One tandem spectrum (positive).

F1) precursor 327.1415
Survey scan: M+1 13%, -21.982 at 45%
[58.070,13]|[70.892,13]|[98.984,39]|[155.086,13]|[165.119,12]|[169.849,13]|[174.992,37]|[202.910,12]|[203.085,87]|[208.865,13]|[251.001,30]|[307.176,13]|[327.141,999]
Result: Tentative composition C14H24NaO7+. The call may need more than this one scan. RT 126 s. Energy setting: 21.

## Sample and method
Organism or sample type: Homo sapiens; human cytomegalovirus
Acquired on: Thermo Orbitrap Exploris 240
Method: positive mode, reversed phase C18
Time: 72 hours post infection
Material: cultured primary fibroblast cells
Strain: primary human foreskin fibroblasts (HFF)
Treatment: HCMV infection with vehicle (water)
Sample: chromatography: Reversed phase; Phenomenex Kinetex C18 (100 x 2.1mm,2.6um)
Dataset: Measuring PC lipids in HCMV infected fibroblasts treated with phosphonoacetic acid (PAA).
